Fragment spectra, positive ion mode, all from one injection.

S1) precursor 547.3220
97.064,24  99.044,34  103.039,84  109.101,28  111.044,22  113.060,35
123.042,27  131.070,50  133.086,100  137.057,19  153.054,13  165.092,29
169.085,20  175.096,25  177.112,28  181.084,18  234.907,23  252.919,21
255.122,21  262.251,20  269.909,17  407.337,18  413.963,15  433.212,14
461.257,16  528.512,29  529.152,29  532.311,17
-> By mass alone: 133.086 C6H13O3+, 131.070 C6H11O3+, 113.060 C6H9O2+, 109.101 C8H13+, 103.039 C4H7O3+, 99.044 C5H7O2+. It comes off at 3.8 min.

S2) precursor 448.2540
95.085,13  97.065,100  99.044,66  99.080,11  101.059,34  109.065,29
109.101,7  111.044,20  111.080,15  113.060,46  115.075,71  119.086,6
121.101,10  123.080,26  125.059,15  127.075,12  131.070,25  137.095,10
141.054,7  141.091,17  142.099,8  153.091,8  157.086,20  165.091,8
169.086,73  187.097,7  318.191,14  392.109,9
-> Best ion formula, uncertain: C21H38NO9+. Confidence 0.59. It comes off at 3.8 min.
Peak assignments: 318.191 C15H28NO6+ loss of C6H10O3 | 187.097 C9H15O4+ | 169.086 C9H13O3+ | 165.091 C10H13O2+ | 157.086 C8H13O3+ | 153.091 C9H13O2+ | 141.091 C8H13O2+ | 141.054 C7H9O3+ | 137.095 C9H13O+ | 131.070 C6H11O3+ | 127.075 C7H11O2+ | 125.059 C7H9O2+ | 123.080 C8H11O+ | 121.101 C9H13+ | 119.086 C9H11+ | 115.075 C6H11O2+ | 113.060 C6H9O2+ | 111.080 C7H11O+ | 111.044 C6H7O2+ | 109.101 C8H13+ | 109.065 C7H9O+ | 101.059 C5H9O2+ | 99.080 C6H11O+ | 99.044 C5H7O2+ | 97.065 C6H9O+ | 95.085 C7H11+

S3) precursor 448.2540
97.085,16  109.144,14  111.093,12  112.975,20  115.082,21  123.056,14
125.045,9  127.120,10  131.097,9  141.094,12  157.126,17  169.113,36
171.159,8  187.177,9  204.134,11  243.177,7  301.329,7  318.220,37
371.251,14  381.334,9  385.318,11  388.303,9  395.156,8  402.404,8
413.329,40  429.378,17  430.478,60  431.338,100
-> By mass alone: 123.056 C6H7N2O+. It comes off at 3.8 min.

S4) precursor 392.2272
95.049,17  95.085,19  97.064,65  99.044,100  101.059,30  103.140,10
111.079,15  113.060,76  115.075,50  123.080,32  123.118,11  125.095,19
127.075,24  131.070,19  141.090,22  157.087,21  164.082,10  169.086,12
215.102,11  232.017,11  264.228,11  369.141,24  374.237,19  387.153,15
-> Best ion formula, uncertain: C18H34NO8+. Confidence 0.64. It comes off at 3.8 min.
Peak assignments: 169.086 C9H13O3+ | 157.087 C8H13O3+ | 141.090 C8H13O2+ | 131.070 C6H11O3+ | 127.075 C7H11O2+ | 125.095 C8H13O+ | 123.080 C8H11O+ | 115.075 C6H11O2+ | 113.060 C6H9O2+ | 101.059 C5H9O2+ | 99.044 C5H7O2+ | 97.064 C6H9O+ | 95.085 C7H11+ | 95.049 C6H7O+

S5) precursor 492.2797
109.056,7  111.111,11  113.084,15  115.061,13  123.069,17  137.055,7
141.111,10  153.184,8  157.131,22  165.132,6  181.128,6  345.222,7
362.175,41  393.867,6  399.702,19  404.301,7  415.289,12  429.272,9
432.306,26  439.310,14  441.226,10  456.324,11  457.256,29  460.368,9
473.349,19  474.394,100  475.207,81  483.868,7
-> Best ion formula, uncertain: C23H42NO10+. This scan alone may not settle the call. It comes off at 3.9 min.

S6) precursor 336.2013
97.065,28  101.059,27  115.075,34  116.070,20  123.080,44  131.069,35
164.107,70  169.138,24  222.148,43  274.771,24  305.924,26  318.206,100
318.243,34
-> Best ion formula, uncertain: C15H30NO7+. This ion alone may not settle the call. Confidence 0.86. It comes off at 3.9 min.
Peak assignments: 222.148 C13H20NO2+ loss of C2H10O5 | 164.107 C10H14NO+ loss of C5H16O6 | 123.080 C8H11O+ | 116.070 C5H10NO2+ | 115.075 C6H11O2+ | 101.059 C5H9O2+ | 97.065 C6H9O+

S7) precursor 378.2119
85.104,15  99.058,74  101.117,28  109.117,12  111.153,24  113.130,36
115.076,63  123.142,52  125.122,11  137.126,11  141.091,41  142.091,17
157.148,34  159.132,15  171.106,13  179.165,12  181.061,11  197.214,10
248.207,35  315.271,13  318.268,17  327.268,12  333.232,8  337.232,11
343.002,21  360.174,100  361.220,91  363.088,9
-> Best ion formula, uncertain: C17H32NO8+. This scan alone may not settle the call. Much of the strong signal is not assigned to this ion. It comes off at 3.9 min.

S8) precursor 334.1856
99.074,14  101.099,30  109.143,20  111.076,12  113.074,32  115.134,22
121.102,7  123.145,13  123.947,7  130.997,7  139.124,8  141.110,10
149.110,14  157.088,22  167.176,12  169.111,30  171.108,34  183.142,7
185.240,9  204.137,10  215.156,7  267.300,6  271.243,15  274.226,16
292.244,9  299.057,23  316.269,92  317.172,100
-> The ion is C15H28NO7+. This scan alone may not settle the call. Much of the strong signal is not assigned to this ion. It comes off at 3.9 min.

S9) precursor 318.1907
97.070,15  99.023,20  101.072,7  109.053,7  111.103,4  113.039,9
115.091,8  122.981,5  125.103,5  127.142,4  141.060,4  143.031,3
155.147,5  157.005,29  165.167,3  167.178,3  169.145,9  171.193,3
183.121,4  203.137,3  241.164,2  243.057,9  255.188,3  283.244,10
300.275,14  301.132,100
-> The ion is C15H28NO6+. This scan alone may not settle the call. Much of the strong signal is not assigned to this ion. It comes off at 3.9 min.

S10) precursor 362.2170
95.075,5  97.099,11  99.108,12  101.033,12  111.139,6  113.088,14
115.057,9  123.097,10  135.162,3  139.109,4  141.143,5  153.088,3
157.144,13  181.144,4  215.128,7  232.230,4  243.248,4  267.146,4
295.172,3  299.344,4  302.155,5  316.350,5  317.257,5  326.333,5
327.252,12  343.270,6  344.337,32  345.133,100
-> The ion is C17H32NO7+. This scan alone may not settle the call. Much of the strong signal is not assigned to this ion. It comes off at 4.0 min.

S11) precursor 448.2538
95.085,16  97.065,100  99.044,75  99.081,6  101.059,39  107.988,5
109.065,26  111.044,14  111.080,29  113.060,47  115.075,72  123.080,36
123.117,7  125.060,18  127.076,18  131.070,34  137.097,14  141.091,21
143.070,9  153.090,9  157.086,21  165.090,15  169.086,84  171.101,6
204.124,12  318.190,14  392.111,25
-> Best ion formula, uncertain: C21H38NO9+. Confidence 0.59. It comes off at 4.0 min.
Peak assignments: 318.190 C15H28NO6+ loss of C6H10O3 | 171.101 C9H15O3+ | 169.086 C9H13O3+ | 165.090 C10H13O2+ | 157.086 C8H13O3+ | 153.090 C9H13O2+ | 143.070 C7H11O3+ | 141.091 C8H13O2+ | 131.070 C6H11O3+ | 127.076 C7H11O2+ | 125.060 C7H9O2+ | 123.117 C9H15+ | 123.080 C8H11O+ | 115.075 C6H11O2+ | 113.060 C6H9O2+ | 111.080 C7H11O+ | 111.044 C6H7O2+ | 109.065 C7H9O+ | 101.059 C5H9O2+ | 99.081 C6H11O+ | 99.044 C5H7O2+ | 97.065 C6H9O+ | 95.085 C7H11+

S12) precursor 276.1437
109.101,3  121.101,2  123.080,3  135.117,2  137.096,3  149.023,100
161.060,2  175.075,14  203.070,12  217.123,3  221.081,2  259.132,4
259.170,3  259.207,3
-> Best ion formula, uncertain: C12H22NO6+. This spectrum alone may not be enough to confirm it. Confidence 0.75. It comes off at 4.0 min.
Peak assignments: 175.075 C11H11O2+ loss of CH11NO4 | 149.023 C8H5O3+ loss of C4H17NO3

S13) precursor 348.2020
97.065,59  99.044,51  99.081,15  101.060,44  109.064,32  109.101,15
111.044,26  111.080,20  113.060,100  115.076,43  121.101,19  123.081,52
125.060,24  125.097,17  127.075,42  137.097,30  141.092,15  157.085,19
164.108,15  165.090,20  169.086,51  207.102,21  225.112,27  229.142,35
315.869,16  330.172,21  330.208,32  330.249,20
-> C16H30NO7+; most likely C16H26O7 as [M+NH4]+. No structure assigned. Confidence 0.77. It comes off at 4.0 min.
Peak assignments: 169.086 C9H13O3+ loss of C7H17NO4 | 165.090 C10H13O2+ loss of C6H17NO5 | 157.085 C8H13O3+ loss of C8H17NO4 | 141.092 C8H13O2+ | 137.097 C9H13O+ | 127.075 C7H11O2+ | 125.060 C7H9O2+ | 123.081 C8H11O+ | 121.101 C9H13+ | 115.076 C6H11O2+ | 113.060 C6H9O2+ | 111.080 C7H11O+ | 111.044 C6H7O2+ | 109.101 C8H13+ | 109.064 C7H9O+ | 101.060 C5H9O2+ | 99.081 C6H11O+ | 99.044 C5H7O2+ | 97.065 C6H9O+

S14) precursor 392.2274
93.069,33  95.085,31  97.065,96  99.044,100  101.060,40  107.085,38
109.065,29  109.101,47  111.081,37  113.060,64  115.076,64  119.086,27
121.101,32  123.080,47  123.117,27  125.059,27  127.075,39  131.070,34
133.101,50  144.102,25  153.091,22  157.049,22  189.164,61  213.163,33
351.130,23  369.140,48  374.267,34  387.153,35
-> Best ion formula, uncertain: C18H34NO8+. Confidence 0.81. It comes off at 4.0 min.
Peak assignments: 213.163 C16H21+ loss of C2H13NO8 | 189.164 C14H21+ | 157.049 C7H9O4+ | 153.091 C9H13O2+ | 133.101 C10H13+ | 131.070 C6H11O3+ | 127.075 C7H11O2+ | 125.059 C7H9O2+ | 123.117 C9H15+ | 123.080 C8H11O+ | 121.101 C9H13+ | 119.086 C9H11+ | 115.076 C6H11O2+ | 113.060 C6H9O2+ | 111.081 C7H11O+ | 109.101 C8H13+ | 109.065 C7H9O+ | 107.085 C8H11+ | 101.060 C5H9O2+ | 99.044 C5H7O2+ | 97.065 C6H9O+ | 95.085 C7H11+ | 93.069 C7H9+

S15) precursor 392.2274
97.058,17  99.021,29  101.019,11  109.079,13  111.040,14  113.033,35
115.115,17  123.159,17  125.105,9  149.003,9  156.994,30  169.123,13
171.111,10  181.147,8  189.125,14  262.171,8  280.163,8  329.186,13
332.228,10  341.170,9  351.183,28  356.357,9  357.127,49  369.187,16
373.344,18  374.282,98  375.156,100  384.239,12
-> Best ion formula, uncertain: C18H34NO8+. This scan alone may not settle the call. It comes off at 4.0 min.

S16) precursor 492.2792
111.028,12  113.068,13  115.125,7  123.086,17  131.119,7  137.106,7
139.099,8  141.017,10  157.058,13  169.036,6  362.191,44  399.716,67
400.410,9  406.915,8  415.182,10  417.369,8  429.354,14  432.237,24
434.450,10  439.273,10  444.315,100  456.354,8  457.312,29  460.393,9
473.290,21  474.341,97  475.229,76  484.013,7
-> The ion is C23H42NO10+. This scan alone may not settle the call. It comes off at 4.0 min.

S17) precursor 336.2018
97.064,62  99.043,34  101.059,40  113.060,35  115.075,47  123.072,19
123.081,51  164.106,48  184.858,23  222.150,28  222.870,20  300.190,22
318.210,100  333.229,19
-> Best ion formula, uncertain: C15H30NO7+. This ion alone may not settle the call. Confidence 0.71. It comes off at 4.1 min.
Peak assignments: 222.150 C13H20NO2+ loss of C2H10O5 | 164.106 C10H14NO+ loss of C5H16O6 | 123.081 C8H11O+ | 115.075 C6H11O2+ | 113.060 C6H9O2+ | 101.059 C5H9O2+ | 99.043 C5H7O2+ | 97.064 C6H9O+

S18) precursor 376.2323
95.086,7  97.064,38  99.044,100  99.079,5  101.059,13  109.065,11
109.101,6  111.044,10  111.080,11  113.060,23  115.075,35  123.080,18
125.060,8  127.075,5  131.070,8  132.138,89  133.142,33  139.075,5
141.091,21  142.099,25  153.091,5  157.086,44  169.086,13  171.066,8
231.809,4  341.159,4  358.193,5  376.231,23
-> Formula candidates: C18H34NO7+ (score 0.83, explains 94%). Under C18H34NO7+: main product ions: 171.066 C8H11O4+, 169.086 C9H13O3+, 157.086 C8H13O3+, 153.091 C9H13O2+, 141.091 C8H13O2+, 139.075 C8H11O2+, 131.070 C6H11O3+, 127.075 C7H11O2+, 125.060 C7H9O2+, 123.080 C8H11O+, 115.075 C6H11O2+, 113.060 C6H9O2+, 111.080 C7H11O+, 111.044 C6H7O2+, 109.101 C8H13+, 109.065 C7H9O+, 101.059 C5H9O2+, 99.044 C5H7O2+, 97.064 C6H9O+, 95.086 C7H11+. It comes off at 4.1 min.

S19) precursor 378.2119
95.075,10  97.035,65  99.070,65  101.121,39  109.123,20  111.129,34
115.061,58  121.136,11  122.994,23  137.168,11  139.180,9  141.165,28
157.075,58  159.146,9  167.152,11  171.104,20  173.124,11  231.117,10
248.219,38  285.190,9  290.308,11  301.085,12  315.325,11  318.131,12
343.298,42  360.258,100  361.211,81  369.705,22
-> Best ion formula, uncertain: C17H32NO8+. This scan alone may not settle the call. It comes off at 4.1 min.

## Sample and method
MS platform: LTQ Velos ETD
Study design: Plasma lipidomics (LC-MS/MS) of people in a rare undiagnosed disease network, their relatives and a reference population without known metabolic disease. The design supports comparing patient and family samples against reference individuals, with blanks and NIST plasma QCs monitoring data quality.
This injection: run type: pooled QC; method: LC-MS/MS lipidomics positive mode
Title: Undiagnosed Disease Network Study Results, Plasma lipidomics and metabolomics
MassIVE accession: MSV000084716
